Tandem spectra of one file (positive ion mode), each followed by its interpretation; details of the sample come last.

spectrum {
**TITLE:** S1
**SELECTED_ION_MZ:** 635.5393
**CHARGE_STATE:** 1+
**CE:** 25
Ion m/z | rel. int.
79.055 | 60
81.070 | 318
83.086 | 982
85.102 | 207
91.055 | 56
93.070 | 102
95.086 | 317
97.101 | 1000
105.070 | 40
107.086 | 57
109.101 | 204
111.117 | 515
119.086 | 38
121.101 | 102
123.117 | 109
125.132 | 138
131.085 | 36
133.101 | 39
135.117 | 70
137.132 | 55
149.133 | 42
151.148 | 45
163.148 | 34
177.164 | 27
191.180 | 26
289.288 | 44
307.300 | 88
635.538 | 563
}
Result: Ranked ion formulas (unconfirmed): C43H71O3+ 0.67. Top candidate: [M+H]+ of C43H70O3. Assuming C43H71O3+: fragments: 307.300 C21H39O+, 289.288 C21H37+, 151.148 C11H19+, 149.133 C11H17+, 137.132 C10H17+, 135.117 C10H15+, 125.132 C9H17+, 123.117 C9H15+, 121.101 C9H13+, 111.117 C8H15+, 109.101 C8H13+, 107.086 C8H11+, 97.101 C7H13+, 95.086 C7H11+, 93.070 C7H9+, 91.055 C7H7+, 85.102 C6H13+, 83.086 C6H11+, 81.070 C6H9+, 79.055 C6H7+. Retention 614 s.

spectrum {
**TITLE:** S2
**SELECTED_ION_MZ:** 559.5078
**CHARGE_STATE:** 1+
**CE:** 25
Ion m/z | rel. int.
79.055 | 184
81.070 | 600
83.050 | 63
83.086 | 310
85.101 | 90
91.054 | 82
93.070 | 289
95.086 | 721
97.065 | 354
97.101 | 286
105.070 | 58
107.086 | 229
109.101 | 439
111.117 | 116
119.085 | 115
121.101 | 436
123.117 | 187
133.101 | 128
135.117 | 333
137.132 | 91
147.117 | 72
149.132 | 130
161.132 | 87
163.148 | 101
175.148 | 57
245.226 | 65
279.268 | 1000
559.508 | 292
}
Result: Tentative composition C37H67O3+. Confidence 0.59. Retention 648 s.
Peak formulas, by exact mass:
79.055 = C6H7+
81.070 = C6H9+
83.050 = C5H7O+
83.086 = C6H11+
85.101 = C6H13+
91.054 = C7H7+
93.070 = C7H9+
95.086 = C7H11+
97.065 = C6H9O+
97.101 = C7H13+
105.070 = C8H9+
107.086 = C8H11+
109.101 = C8H13+
111.117 = C8H15+
119.085 = C9H11+
121.101 = C9H13+
123.117 = C9H15+
133.101 = C10H13+
135.117 = C10H15+
137.132 = C10H17+
147.117 = C11H15+
149.132 = C11H17+
161.132 = C12H17+
163.148 = C12H19+
175.148 = C13H19+
245.226 = C18H29+
279.268 = C19H35O+
559.508 = C37H67O3+ (precursor)

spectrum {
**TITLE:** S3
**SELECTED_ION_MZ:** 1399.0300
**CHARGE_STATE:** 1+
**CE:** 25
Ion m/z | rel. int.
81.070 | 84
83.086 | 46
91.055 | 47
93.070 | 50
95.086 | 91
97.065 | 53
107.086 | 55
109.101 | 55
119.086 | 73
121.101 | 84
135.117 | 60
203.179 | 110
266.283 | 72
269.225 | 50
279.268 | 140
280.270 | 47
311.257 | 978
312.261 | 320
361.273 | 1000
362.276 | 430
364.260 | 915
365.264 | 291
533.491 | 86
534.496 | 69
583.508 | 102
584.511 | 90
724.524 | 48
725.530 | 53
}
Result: Low-mass fragments fit 135.117 C10H15+, 121.101 C9H13+, 119.086 C9H11+, 109.101 C8H13+, 107.086 C8H11+, 97.065 C6H9O+, 95.086 C7H11+, 93.070 C7H9+, 81.070 C6H9+. Retention 620 s.

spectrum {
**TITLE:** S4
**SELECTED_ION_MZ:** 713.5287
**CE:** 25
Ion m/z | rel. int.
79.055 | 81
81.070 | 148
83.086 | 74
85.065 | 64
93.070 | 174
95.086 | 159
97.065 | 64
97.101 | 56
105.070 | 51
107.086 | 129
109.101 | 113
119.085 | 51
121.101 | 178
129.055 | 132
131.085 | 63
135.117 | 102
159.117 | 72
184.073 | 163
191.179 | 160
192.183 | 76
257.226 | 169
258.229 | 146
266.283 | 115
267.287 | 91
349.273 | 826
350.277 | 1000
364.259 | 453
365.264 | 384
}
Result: The ion is C40H75NO7P+. Class: Glycerophospholipids. The selected precursor is its M+1 isotope peak. Confidence 0.96. Retention 642 s.

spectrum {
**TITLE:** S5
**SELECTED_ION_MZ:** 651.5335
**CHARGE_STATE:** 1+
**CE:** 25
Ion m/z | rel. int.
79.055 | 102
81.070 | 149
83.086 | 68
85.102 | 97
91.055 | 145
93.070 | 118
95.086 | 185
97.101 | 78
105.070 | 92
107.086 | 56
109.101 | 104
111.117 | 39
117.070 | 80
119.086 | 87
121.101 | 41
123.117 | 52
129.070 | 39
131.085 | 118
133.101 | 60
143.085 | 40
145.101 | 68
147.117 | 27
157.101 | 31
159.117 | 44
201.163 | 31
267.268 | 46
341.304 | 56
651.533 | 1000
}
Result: Tentative composition C43H71O4+. Retention 642 s.
Peak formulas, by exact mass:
79.055 = C6H7+
81.070 = C6H9+
83.086 = C6H11+
85.102 = C6H13+
91.055 = C7H7+
93.070 = C7H9+
95.086 = C7H11+
97.101 = C7H13+
105.070 = C8H9+
107.086 = C8H11+
109.101 = C8H13+
111.117 = C8H15+
117.070 = C9H9+
119.086 = C9H11+
121.101 = C9H13+
123.117 = C9H15+
129.070 = C10H9+
131.085 = C10H11+
133.101 = C10H13+
143.085 = C11H11+
145.101 = C11H13+
147.117 = C11H15+
157.101 = C12H13+
159.117 = C12H15+
201.163 = C15H21+
267.268 = C18H35O+
341.304 = C21H41O3+
651.533 = C43H71O4+ (precursor)

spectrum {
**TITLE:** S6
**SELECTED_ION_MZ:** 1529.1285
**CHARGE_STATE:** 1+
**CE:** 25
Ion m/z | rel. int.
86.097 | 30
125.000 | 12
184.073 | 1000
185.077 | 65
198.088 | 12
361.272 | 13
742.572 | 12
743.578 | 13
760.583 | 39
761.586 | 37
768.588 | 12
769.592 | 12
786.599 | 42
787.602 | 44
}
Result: Likely the lipid PC 34:3 (C42H78NO8P, [2M+NH4]+). This ion alone may not settle the call. Confidence 0.89. Retention 644 s.
Peak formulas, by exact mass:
184.073 = C5H15NO4P+

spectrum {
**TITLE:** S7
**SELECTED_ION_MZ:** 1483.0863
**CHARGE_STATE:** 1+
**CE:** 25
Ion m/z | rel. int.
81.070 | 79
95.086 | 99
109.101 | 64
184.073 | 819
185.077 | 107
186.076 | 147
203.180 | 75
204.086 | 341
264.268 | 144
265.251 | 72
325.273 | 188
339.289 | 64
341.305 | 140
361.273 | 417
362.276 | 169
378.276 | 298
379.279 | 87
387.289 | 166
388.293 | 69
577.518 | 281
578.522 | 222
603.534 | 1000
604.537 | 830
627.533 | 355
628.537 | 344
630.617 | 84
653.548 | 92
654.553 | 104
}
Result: Low-mass fragments fit 109.101 C8H13+, 95.086 C7H11+, 81.070 C6H9+. Retention 659 s.

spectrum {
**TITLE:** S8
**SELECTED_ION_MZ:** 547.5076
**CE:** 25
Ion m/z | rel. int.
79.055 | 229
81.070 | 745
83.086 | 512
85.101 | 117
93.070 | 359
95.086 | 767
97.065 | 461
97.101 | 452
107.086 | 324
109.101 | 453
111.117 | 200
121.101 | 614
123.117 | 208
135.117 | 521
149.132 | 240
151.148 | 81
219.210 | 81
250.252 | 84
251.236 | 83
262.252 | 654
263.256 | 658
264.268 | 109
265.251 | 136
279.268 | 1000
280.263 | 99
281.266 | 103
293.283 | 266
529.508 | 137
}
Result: Tentative composition C36H67O3+. This ion alone may not settle the call. Confidence 0.57. Retention 659 s.
Peak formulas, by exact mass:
79.055 = C6H7+
81.070 = C6H9+
83.086 = C6H11+
85.101 = C6H13+
93.070 = C7H9+
95.086 = C7H11+
97.065 = C6H9O+
97.101 = C7H13+
107.086 = C8H11+
109.101 = C8H13+
111.117 = C8H15+
121.101 = C9H13+
123.117 = C9H15+
135.117 = C10H15+
149.132 = C11H17+
151.148 = C11H19+
219.210 = C16H27+
279.268 = C19H35O+

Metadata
Species: Homo sapiens
MS platform: ABI Sciex 6600 TripleTOF
Run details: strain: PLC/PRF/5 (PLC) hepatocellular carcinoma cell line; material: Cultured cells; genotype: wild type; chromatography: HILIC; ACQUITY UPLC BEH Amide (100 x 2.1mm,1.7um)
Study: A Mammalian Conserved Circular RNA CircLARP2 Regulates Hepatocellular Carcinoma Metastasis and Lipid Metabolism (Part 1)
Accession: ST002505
